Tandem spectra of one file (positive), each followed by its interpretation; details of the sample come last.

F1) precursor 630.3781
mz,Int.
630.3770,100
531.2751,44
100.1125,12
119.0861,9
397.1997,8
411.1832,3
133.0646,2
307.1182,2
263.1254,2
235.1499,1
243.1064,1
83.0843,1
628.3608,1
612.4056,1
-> By mass alone: 119.0861 C9H11+, 100.1125 C6H14N+. Ranked ion formulas (unconfirmed): C39H52NO6+ (score 0.16, explains 92%). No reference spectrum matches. Eluted at 210 s.

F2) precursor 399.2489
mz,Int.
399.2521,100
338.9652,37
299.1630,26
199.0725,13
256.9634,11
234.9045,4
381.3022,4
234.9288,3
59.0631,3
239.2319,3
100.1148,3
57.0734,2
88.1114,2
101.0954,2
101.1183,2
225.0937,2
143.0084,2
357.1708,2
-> Likely Tri(butoxyethyl)phosphate, CCCCOCCOP(=O)(OCCOCCCC)OCCOCCCC (C18H39O7P, [M+H]+). Eluted at 212 s.

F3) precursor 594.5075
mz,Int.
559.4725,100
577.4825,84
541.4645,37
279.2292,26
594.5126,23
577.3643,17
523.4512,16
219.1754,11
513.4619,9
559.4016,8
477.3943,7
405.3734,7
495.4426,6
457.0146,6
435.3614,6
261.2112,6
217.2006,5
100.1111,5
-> Ion formula probably C36H68NO5+. Estimated probability 0.81. Eluted at 212 s.
Annotated peaks: m/z 100.1111 C6H14N+; m/z 219.1754 C15H23O+; m/z 405.3734 C27H49O2+; m/z 477.3943 C30H53O4+; m/z 495.4426 C31H59O4+ (C5H9NO lost); m/z 523.4512 C36H59O2+ (H9NO3 lost); m/z 541.4645 C36H61O3+ (2 H2O + NH3 lost); m/z 559.4725 C36H63O4+ (H2O + NH3 lost); m/z 577.4825 C36H65O5+ (NH3 lost); m/z 594.5126 C36H68NO5+ (precursor)

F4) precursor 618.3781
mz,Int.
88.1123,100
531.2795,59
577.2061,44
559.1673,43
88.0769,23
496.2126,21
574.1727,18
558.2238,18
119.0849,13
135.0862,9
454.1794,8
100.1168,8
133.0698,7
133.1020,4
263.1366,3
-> By mass alone: 88.1123 C5H14N+, 88.0769 C4H10NO+. No formula scored well. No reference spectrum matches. Eluted at 213 s.

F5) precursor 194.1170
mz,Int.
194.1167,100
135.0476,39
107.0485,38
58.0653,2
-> The ion is C11H16NO2+. Eluted at 213 s.

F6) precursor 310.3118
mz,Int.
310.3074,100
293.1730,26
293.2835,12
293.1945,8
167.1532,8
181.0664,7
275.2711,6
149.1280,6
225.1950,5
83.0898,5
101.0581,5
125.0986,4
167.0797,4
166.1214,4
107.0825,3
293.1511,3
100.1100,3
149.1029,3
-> No formula scored well. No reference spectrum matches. Eluted at 214 s.

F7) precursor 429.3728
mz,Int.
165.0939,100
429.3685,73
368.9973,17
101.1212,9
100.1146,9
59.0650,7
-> Ion formula probably C29H49O2+. Eluted at 214 s.

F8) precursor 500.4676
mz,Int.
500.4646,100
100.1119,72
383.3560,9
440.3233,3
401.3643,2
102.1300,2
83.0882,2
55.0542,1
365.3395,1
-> By mass alone: 100.1119 C6H14N+. Ranked ion formulas (unconfirmed): C30H62NO4+ (score 0.73, explains 72%). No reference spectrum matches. Eluted at 215 s.

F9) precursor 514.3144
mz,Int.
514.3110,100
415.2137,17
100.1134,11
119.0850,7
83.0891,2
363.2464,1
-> By mass alone: 100.1134 C6H14N+. Ranked ion formulas (unconfirmed): C23H49NO9P+ (score 0.18, explains 88%). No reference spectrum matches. Eluted at 215 s.

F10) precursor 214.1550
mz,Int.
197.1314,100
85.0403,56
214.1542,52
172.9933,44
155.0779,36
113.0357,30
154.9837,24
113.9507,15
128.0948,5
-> Ion formula probably C10H20N3O2+. This scan alone may not settle the call. Eluted at 216 s.

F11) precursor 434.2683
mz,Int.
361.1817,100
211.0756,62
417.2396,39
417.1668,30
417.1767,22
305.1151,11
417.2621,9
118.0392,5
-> Ranked ion formulas (unconfirmed): C28H36NO3+ (score 0.75, explains 64%). Under C28H36NO3+: fragments: 417.2396 C28H33O3+, 361.1817 C24H25O3+, 305.1151 C20H17O3+, 211.0756 C14H11O2+. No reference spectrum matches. Eluted at 217 s.

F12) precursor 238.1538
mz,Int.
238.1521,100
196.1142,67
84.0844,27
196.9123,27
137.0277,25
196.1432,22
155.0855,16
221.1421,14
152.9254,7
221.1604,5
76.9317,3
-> Neutral losses: C2H2O to 196.1432. No formula scored well. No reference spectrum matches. Eluted at 219 s.

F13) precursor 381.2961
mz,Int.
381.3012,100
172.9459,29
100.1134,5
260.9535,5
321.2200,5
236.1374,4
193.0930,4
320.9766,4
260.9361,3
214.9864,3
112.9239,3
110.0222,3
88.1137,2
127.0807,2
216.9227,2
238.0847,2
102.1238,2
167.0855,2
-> The ion is C21H42NaO4+. Another ion of the same compound would help confirm this. Eluted at 219 s.

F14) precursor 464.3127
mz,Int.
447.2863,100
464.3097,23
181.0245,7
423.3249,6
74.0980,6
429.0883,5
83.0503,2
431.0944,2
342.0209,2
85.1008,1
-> Neutral losses: NH3 to 447.2863. Ranked ion formulas (unconfirmed): C25H42N3O5+ (score 0.59, explains 61%). Under C25H42N3O5+: assigned ions: 447.2863 C25H39N2O5+, 181.0245 C7H5N2O4+. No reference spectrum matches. Eluted at 220 s.

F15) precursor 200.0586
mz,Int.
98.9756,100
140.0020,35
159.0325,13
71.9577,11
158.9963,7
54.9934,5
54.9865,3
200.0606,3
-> Probably not a sample metabolite as such: calcium adduct ion, CaC7H14NO3+. Estimated probability 0.58. Eluted at 221 s.

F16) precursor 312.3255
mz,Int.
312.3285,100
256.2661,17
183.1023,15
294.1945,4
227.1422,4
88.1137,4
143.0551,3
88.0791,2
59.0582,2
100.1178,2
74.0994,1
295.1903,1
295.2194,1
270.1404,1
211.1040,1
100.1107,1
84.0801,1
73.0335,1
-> Ion formula probably C20H42NO+. Eluted at 222 s.

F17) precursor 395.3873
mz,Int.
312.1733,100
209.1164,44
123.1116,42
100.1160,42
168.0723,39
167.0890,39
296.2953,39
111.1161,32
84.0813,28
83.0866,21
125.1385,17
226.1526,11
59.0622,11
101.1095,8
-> By mass alone: 111.1161 C8H15+, 84.0813 C5H10N+, 83.0866 C6H11+. Possible markers: 84.0813 (lysine or pipecolate immonium). No formula scored well. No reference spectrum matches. Eluted at 222 s.

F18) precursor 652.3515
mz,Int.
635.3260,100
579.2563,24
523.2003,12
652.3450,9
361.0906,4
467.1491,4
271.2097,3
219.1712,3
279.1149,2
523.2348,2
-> Ion formula probably C34H56NO7P2+. Estimated probability 0.57. Eluted at 223 s.
Annotated peaks: m/z 523.2003 C26H37O7P2+; m/z 635.3260 C34H53O7P2+ (NH3 lost)

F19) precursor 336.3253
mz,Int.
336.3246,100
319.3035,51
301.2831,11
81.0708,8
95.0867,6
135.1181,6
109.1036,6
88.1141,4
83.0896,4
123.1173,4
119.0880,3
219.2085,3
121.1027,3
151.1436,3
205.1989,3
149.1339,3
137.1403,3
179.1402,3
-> Ion formula probably C22H42NO+. Eluted at 224 s.

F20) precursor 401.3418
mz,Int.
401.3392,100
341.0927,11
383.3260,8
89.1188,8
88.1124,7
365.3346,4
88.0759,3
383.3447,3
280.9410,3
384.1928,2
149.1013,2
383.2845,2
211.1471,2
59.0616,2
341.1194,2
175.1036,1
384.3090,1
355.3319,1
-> Ion formula probably C27H45O2+. This scan alone may not settle the call. Eluted at 224 s.

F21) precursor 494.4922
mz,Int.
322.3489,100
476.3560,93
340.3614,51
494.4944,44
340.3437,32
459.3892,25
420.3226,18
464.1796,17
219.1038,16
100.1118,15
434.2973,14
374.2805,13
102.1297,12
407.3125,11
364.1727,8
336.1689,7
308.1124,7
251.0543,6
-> Tentatively the lipid Cer 32:0;O2 (C32H65NO3, [M+H-H2O]+). Eluted at 225 s.

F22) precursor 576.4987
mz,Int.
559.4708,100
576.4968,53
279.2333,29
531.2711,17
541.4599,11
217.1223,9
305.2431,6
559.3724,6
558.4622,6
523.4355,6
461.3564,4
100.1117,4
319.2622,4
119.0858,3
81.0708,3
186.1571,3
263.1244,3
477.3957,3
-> Ion C36H66NO4+, likely [M+NH4]+ of C36H62O4; structure open. Estimated probability 0.72. Eluted at 226 s.
Annotated peaks: m/z 217.1223 C14H17O2+; m/z 279.2333 C18H31O2+; m/z 541.4599 C36H61O3+ (H2O + NH3 lost); m/z 559.4708 C36H63O4+ (NH3 lost); m/z 576.4968 C36H66NO4+ (precursor)
Ranked candidates for C36H62O4 [M+NH4]+: CCCCCC1C=CC2C(C=CC(CCCCCCCC(=O)O)C2CCCCCCCC(=O)O)C1CCCCC: 9%; CCCCCC=CCC=CCC=CCC=CCCCC(=O)OCCCCCCCCCCCCCCCC(=O)O: 3%; other: 88%

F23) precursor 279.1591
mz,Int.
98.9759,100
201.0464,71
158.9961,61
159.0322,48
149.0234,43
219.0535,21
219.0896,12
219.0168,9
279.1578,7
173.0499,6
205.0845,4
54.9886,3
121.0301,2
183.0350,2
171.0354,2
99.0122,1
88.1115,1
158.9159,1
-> Probably not a sample metabolite as such: calcium adduct ion, CaC10H27N2O4+. Estimated probability 0.73. Eluted at 227 s.

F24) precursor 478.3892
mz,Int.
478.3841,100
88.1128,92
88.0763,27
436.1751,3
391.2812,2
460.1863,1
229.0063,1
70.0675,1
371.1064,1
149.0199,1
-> By mass alone: 88.1128 C5H14N+, 88.0763 C4H10NO+. No formula scored well. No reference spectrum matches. Eluted at 228 s.

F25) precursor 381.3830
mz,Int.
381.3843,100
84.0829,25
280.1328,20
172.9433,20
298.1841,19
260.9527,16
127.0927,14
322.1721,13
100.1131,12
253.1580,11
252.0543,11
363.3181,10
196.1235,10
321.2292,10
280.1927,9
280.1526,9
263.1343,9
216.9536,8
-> By mass alone: 100.1131 C6H14N+. No formula scored well. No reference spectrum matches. Eluted at 229 s.

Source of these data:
Sample origin: Homo sapiens
Study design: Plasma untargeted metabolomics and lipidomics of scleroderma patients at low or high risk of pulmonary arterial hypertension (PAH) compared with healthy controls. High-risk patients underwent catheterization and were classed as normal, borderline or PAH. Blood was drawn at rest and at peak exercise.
Sample: treatment: peak exercise; material: plasma; method: reversed-phase LC-MS, positive mode, QTOF; clinical group: scleroderma with PAH
Data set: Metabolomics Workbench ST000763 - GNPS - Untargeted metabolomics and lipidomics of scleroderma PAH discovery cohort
